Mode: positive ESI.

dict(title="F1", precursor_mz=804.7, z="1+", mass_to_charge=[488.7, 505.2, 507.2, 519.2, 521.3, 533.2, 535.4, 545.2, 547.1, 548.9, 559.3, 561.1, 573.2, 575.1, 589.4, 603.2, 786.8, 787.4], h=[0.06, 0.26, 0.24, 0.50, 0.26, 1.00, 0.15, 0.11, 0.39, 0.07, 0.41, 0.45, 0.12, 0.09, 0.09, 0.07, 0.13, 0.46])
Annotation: Ion formula probably C50H94NO6+. This scan alone may not settle the call. Elutes at 3355 s.

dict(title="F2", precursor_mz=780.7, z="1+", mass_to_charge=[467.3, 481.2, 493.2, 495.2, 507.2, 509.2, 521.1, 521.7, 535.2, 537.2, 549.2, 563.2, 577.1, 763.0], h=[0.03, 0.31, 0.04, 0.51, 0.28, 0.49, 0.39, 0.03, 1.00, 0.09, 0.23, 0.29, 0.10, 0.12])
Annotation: Ion formula probably C48H94NO6+. This scan alone may not settle the call. Elutes at 3611 s.

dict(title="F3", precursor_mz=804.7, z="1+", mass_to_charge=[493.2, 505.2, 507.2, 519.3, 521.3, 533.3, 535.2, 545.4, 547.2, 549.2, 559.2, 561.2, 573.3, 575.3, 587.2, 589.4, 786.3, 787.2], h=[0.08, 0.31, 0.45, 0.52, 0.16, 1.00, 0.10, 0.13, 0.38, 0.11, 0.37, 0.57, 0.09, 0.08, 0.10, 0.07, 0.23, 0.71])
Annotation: Ion formula probably C50H94NO6+. This scan alone may not settle the call. Elutes at 3351 s.

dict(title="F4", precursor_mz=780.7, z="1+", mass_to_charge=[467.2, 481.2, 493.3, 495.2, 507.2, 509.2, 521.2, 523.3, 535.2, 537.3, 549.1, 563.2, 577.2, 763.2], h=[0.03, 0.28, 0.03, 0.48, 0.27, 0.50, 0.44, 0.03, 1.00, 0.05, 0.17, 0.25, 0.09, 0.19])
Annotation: Ion formula probably C48H94NO6+. This scan alone may not settle the call. Elutes at 3618 s.

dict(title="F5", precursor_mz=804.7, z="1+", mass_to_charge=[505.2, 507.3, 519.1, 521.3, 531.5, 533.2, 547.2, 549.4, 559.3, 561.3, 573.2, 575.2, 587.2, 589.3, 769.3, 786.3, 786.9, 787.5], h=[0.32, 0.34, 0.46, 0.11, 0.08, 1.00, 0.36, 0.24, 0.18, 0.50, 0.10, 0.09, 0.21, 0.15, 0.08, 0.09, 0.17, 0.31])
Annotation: Ion formula probably C50H94NO6+. This scan alone may not settle the call. Elutes at 3334 s.

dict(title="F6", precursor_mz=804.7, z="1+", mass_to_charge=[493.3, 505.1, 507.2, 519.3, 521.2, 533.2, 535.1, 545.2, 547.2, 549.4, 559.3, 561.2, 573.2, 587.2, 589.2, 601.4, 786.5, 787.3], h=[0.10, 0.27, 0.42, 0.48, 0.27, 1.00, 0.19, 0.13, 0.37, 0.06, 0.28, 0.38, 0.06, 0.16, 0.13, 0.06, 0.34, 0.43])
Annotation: Ion formula probably C50H94NO6+. This scan alone may not settle the call. Elutes at 3349 s.

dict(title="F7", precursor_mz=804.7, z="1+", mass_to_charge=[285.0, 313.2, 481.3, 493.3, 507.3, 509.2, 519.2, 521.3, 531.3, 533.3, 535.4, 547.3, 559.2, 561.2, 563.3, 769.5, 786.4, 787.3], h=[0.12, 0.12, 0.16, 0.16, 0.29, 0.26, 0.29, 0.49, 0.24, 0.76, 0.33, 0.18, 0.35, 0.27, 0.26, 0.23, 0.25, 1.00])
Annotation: Ion formula probably C50H94NO6+. This scan alone may not settle the call. Elutes at 3433 s.

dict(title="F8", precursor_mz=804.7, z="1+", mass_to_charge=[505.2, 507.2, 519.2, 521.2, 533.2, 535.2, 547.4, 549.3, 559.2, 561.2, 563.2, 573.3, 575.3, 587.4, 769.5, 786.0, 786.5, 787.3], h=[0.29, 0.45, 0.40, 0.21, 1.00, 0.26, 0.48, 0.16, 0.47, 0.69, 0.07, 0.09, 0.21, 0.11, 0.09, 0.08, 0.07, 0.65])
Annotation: Ion formula probably C50H94NO6+. This scan alone may not settle the call. Elutes at 3353 s.

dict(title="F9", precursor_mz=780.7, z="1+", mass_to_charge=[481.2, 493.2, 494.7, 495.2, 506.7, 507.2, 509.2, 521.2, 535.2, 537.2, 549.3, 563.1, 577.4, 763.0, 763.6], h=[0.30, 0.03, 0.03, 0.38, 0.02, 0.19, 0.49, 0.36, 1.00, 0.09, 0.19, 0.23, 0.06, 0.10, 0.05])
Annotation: Ion formula probably C48H94NO6+. This scan alone may not settle the call. Elutes at 3613 s.

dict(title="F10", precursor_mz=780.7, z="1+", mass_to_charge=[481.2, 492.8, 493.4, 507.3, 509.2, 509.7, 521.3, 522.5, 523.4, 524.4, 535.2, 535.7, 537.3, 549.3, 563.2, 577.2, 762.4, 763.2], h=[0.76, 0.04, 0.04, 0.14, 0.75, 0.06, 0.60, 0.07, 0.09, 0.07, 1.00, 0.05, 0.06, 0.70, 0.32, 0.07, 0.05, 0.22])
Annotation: Ion formula probably C48H94NO6+. Elutes at 3524 s.

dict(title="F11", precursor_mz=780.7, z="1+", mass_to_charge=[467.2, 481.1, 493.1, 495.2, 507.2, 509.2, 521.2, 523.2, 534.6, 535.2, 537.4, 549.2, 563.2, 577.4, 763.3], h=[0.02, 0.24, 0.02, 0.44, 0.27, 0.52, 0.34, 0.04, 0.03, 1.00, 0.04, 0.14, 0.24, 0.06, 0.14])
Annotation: Ion formula probably C48H94NO6+. This scan alone may not settle the call. Elutes at 3620 s.

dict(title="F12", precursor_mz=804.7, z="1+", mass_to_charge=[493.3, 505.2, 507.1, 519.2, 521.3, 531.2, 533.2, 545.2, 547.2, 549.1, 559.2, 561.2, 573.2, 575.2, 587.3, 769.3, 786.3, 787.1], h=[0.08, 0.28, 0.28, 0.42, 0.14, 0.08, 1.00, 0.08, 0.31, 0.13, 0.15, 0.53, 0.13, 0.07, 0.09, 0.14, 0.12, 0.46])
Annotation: Ion formula probably C50H94NO6+. This scan alone may not settle the call. Elutes at 3343 s.

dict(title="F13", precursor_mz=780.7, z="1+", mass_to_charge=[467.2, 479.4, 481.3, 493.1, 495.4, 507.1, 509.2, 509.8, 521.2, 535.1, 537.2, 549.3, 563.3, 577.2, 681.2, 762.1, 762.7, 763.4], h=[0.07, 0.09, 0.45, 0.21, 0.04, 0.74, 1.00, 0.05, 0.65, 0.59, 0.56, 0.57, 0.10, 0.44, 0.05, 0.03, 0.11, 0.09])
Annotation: Ion formula probably C48H94NO6+. Elutes at 3573 s.

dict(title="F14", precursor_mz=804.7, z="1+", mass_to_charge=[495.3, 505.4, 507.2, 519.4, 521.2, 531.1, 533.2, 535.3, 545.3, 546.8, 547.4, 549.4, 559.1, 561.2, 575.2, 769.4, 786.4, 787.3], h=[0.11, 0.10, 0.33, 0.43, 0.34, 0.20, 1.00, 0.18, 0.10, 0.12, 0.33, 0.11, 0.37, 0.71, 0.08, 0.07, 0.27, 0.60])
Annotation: Ion formula probably C50H94NO6+. Elutes at 3381 s.

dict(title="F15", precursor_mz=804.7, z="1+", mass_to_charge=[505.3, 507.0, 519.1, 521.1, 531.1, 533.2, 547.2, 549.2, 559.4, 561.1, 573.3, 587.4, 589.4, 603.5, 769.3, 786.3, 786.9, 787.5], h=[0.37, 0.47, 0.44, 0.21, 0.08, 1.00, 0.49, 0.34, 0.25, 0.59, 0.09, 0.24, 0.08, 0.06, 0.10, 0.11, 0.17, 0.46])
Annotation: Ion formula probably C50H94NO6+. This scan alone may not settle the call. Elutes at 3336 s.

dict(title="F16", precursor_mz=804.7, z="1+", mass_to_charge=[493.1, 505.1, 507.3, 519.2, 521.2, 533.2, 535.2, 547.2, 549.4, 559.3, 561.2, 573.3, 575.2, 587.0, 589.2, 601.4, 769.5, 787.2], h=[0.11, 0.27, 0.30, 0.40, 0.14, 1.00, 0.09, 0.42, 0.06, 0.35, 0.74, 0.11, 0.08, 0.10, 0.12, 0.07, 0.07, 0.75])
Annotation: Ion formula probably C50H94NO6+. This scan alone may not settle the call. Elutes at 3345 s.

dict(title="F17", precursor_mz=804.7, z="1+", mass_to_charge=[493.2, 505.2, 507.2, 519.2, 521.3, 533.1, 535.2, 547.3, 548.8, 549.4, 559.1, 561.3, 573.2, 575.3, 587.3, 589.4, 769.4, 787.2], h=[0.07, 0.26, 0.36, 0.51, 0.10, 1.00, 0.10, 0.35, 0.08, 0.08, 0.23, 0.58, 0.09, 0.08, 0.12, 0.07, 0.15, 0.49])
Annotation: Ion formula probably C50H94NO6+. This scan alone may not settle the call. Elutes at 3338 s.

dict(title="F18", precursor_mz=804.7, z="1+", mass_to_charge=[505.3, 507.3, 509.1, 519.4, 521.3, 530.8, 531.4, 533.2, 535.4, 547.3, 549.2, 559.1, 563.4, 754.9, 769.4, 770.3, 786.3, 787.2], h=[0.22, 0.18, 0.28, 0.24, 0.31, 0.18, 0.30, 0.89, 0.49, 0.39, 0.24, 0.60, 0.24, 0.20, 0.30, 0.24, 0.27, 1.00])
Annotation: Ion formula probably C50H94NO6+. This scan alone may not settle the call. Elutes at 3438 s.

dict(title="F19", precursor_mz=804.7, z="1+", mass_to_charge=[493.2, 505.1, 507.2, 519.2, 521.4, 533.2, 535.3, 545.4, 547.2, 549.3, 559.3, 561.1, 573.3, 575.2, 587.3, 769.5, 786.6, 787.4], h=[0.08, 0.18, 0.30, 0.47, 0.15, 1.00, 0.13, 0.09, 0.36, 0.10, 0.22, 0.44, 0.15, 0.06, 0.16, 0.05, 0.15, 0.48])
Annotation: Ion formula probably C50H94NO6+. This scan alone may not settle the call. Elutes at 3347 s.

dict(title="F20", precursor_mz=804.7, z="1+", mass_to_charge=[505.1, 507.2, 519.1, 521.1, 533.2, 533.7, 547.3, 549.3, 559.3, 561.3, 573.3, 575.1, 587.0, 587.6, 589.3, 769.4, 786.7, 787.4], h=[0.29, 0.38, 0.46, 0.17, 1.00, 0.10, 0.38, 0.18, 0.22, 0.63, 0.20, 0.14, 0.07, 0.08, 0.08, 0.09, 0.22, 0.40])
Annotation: Ion formula probably C50H94NO6+. This scan alone may not settle the call. Elutes at 3340 s.

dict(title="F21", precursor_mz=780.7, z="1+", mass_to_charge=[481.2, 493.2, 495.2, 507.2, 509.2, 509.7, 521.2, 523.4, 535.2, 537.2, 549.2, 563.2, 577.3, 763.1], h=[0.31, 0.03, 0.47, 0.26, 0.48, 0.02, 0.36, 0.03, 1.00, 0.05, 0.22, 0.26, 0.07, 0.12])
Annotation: Ion formula probably C48H94NO6+. This scan alone may not settle the call. Elutes at 3616 s.

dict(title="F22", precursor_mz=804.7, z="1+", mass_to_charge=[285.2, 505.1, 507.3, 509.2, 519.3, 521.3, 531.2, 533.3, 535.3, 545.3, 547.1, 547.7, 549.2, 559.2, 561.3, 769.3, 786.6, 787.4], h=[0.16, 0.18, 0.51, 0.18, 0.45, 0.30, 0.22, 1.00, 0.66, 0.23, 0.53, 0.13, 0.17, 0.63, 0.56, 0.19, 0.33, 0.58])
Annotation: Ion formula probably C50H94NO6+. Elutes at 3403 s.

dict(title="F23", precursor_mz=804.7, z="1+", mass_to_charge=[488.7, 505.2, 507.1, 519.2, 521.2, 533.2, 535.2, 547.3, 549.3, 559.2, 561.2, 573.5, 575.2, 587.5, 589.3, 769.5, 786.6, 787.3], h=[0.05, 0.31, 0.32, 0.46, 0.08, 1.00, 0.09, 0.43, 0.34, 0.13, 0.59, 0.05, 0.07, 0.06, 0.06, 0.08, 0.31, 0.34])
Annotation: Ion formula probably C50H94NO6+. Elutes at 3325 s.

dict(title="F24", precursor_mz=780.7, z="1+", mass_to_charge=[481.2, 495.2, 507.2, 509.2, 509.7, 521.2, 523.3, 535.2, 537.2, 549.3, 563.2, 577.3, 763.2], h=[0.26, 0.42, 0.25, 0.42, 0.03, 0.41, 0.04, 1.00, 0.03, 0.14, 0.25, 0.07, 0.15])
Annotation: Ion formula probably C48H94NO6+. This scan alone may not settle the call. Elutes at 3622 s.

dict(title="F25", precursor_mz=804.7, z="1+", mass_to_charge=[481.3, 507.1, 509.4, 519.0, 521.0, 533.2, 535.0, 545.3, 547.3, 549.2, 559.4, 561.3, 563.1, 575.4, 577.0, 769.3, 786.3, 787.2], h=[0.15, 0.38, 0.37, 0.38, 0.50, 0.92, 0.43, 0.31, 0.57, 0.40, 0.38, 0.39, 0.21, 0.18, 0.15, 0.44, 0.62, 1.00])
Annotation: Ion formula probably C50H94NO6+. This scan alone may not settle the call. Elutes at 3431 s.

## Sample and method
Sample origin: Homo sapiens
Preparation in this study: Lipid extraction from cultured fibroblasts; lipidomics by LC-MS.
Material: fibroblast cells
Treatment: human cytomegalovirus infection
Project: MetaboLights MTBLS652 - GNPS Infection-Induced Peroxisome Biogenesis Is a Metabolic Strategy for Herpesvirus Replication
MassIVE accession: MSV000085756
